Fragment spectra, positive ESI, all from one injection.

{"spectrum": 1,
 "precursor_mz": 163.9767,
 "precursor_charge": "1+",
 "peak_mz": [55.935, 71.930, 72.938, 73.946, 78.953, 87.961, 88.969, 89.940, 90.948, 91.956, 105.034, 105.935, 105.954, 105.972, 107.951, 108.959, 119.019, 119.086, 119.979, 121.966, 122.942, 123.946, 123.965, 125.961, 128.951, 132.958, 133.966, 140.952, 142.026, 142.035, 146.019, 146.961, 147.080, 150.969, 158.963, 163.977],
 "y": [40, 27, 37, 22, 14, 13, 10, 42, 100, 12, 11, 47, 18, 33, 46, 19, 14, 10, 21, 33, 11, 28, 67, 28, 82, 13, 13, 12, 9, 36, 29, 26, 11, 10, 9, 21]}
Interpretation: Likely inorganic or metal-containing ion. Eluted at 0.3 min.

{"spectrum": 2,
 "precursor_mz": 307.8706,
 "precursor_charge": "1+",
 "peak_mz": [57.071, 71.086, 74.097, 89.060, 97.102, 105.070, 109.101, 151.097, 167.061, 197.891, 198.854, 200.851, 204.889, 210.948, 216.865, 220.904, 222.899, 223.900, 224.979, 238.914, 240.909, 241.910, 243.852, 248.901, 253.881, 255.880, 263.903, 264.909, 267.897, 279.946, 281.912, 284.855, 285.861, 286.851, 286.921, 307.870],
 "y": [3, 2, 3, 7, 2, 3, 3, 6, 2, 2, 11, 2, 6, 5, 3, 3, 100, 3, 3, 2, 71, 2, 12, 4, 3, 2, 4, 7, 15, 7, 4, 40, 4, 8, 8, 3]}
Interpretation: Likely inorganic or metal-containing ion. Eluted at 0.4 min.

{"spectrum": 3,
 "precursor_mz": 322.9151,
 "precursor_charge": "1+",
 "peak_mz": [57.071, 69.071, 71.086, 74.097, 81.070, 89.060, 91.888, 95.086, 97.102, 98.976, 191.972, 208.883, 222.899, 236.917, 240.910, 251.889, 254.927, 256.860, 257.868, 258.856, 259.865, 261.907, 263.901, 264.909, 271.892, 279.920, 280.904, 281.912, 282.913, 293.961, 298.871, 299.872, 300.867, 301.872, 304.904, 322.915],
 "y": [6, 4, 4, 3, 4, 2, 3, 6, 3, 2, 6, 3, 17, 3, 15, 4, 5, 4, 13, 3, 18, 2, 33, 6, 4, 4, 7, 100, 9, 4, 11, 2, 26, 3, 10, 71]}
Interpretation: Likely inorganic or metal-containing ion. Eluted at 0.2 min.

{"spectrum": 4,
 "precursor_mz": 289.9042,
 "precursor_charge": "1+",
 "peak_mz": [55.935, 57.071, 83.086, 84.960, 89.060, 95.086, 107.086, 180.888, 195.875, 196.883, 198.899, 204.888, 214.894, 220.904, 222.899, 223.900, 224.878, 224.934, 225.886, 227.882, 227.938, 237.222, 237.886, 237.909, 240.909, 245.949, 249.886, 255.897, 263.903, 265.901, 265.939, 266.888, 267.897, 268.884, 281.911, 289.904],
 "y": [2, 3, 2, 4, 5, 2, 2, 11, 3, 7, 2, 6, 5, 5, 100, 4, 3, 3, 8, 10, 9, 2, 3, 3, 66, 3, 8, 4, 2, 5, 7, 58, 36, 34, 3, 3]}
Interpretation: Likely inorganic or metal-containing ion. Eluted at 0.2 min.

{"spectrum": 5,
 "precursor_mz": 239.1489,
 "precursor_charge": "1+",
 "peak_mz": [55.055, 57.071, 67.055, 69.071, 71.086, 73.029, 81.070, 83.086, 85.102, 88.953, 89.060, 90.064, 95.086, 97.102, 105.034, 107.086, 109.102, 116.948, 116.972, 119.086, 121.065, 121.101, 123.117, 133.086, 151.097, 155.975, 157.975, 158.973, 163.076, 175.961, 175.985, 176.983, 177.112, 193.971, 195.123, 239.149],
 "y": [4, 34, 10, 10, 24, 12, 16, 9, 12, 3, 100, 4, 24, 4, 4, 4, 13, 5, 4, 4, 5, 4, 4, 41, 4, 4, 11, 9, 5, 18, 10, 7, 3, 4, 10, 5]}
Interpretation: Likely pentaethylene glycol, OCCOCCOCCOCCOCCO (C10H22O6, [M+H]+). Class: Organooxygen compounds. Eluted at 0.2 min.
Chance of each structure for C10H22O6 [M+H]+: 0.76 pentaethylene glycol, OCCOCCOCCOCCOCCO | 0.24 something else
Assigned peaks: 55.055 = C4H7+ loss of C6H16O6 | 57.071 = C4H9+ loss of C6H14O6 | 67.055 = C5H7+ loss of C5H16O6 | 69.071 = C5H9+ loss of C5H14O6 | 71.086 = C5H11+ loss of C5H12O6 | 73.029 = C3H5O2+ loss of C7H18O4 | 81.070 = C6H9+ loss of C4H14O6 | 83.086 = C6H11+ loss of C4H12O6 | 85.102 = C6H13+ loss of C4H10O6 | 89.060 = C4H9O2+ (piece *CCOCCO) | 95.086 = C7H11+ loss of C3H12O6 | 107.086 = C8H11+ loss of C2H12O6 | 109.102 = C8H13+ loss of C2H10O6 | 119.086 = C9H11+ loss of CH12O6 | 121.065 = C8H9O+ loss of C2H14O5 | 121.101 = C9H13+ loss of CH10O6 | 123.117 = C9H15+ loss of CH8O6 | 133.086 = C6H13O3+ (piece *CCOCCOCCO) | 195.123 = C8H19O5+ loss of C2H4O | 239.149 = C10H23O6+ precursor

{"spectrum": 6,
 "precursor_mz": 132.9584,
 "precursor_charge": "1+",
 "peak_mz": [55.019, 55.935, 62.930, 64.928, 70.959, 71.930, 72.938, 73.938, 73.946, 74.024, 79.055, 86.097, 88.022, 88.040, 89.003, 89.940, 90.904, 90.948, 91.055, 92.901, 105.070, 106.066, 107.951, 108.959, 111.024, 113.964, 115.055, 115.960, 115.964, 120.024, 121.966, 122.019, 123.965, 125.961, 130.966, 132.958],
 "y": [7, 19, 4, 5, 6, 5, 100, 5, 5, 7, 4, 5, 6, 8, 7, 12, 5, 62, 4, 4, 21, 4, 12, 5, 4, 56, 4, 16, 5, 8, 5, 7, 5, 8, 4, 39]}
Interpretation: Likely inorganic or metal-containing ion. Eluted at 0.3 min.

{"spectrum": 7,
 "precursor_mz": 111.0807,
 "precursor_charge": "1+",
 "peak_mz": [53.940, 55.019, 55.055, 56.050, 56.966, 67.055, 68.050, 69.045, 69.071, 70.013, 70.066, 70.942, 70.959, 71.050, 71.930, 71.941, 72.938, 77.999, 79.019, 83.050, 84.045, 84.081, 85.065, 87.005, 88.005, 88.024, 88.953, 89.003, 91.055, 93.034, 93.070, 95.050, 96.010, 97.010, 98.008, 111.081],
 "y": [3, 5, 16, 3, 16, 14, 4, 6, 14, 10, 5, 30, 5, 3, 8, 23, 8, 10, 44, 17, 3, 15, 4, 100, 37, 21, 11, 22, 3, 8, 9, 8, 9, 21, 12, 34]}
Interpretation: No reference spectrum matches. Formula: undetermined. Mass differences fit C2H4 to 83.050, C2H2O to 69.071. By mass alone: 95.050 C6H7O+, 93.070 C7H9+, 83.050 C5H7O+, 69.071 C5H9+, 69.045 C3H5N2+, 67.055 C5H7+. Eluted at 0.4 min.

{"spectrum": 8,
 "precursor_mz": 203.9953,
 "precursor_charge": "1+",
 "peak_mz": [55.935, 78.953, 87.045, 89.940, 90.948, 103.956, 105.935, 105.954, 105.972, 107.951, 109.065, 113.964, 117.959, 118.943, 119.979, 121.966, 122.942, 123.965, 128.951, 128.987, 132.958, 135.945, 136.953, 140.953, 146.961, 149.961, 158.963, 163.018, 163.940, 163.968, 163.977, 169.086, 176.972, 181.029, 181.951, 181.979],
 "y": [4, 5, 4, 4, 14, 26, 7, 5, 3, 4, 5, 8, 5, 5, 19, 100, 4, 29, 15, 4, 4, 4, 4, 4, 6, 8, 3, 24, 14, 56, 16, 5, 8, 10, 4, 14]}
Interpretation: Likely inorganic or metal-containing ion. Eluted at 0.2 min.

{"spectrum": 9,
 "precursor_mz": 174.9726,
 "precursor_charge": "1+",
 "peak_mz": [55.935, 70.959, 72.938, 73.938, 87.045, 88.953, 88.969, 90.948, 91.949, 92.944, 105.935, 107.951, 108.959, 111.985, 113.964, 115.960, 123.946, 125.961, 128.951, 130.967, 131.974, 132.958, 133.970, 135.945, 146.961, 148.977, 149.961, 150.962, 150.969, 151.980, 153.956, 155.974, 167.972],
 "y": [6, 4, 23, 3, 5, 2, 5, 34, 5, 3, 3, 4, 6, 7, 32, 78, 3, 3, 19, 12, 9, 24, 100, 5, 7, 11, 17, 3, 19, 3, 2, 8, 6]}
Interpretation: Likely inorganic or metal-containing ion. Eluted at 0.3 min.

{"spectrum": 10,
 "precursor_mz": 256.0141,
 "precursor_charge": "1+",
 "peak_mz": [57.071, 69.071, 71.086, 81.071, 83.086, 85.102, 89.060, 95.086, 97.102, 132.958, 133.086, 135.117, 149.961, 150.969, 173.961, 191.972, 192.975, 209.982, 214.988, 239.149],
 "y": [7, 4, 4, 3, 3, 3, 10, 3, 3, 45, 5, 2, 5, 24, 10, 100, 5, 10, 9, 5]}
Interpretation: Likely inorganic or metal-containing ion. Eluted at 0.4 min.

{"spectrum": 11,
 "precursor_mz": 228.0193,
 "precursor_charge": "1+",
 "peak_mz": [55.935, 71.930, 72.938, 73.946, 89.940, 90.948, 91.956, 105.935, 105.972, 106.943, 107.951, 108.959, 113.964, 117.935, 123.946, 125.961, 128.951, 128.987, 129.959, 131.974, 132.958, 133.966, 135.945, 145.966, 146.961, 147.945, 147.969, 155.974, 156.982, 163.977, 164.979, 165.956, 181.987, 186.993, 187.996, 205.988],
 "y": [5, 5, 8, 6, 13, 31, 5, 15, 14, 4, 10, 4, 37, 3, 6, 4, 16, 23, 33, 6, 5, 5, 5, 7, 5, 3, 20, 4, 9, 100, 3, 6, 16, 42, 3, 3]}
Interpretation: Likely inorganic or metal-containing ion. Eluted at 0.3 min.

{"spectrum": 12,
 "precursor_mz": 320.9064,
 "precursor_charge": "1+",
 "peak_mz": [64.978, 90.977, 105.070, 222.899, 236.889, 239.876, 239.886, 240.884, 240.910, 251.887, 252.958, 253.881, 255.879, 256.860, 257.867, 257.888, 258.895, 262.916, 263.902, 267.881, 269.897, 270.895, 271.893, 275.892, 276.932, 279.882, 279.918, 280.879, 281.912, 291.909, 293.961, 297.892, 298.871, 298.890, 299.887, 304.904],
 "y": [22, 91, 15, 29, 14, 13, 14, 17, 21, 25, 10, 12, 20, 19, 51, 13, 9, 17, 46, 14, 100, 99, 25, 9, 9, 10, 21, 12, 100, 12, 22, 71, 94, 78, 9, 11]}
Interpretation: Likely inorganic or metal-containing ion. Eluted at 0.2 min.

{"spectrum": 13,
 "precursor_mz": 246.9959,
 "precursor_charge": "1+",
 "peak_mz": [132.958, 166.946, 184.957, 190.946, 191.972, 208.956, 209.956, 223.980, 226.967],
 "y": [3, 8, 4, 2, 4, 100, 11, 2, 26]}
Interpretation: Likely inorganic or metal-containing ion. Eluted at 0.4 min.

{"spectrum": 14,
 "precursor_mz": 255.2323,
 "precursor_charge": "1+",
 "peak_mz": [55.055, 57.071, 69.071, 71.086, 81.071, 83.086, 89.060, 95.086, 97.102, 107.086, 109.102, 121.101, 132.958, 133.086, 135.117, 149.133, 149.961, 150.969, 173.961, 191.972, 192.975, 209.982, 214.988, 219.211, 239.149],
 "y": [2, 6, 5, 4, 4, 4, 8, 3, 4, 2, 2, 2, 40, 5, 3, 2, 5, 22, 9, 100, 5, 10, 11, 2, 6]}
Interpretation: Ion formula C16H31O2+; adduct and structure open. Some main peaks are unassigned, so the spectrum may be mixed. Eluted at 0.3 min.

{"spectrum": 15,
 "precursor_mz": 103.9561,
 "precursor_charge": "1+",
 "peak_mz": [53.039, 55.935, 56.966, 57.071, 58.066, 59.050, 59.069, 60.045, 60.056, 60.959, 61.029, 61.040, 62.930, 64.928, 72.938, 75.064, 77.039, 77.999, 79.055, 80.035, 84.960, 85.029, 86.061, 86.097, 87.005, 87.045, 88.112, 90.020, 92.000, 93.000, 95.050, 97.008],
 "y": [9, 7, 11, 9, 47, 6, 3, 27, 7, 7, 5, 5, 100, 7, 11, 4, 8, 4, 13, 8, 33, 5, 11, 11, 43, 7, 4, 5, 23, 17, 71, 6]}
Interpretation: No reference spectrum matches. Formula: undetermined. Eluted at 0.4 min.

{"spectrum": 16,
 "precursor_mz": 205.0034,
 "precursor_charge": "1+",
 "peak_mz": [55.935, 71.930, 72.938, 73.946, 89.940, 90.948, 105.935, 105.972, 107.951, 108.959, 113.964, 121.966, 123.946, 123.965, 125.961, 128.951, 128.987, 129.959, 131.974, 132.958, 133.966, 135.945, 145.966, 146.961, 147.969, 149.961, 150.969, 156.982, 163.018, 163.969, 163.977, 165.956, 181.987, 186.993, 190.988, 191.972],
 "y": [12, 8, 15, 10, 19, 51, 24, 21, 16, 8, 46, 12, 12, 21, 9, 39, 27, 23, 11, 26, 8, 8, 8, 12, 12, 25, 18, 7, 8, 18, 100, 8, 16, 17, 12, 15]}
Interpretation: Likely inorganic or metal-containing ion. Eluted at 0.3 min.

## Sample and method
Mass spectrometer: Q Exactive
Study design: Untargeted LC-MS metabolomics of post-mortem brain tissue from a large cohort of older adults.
This injection: run type: blank
Dataset: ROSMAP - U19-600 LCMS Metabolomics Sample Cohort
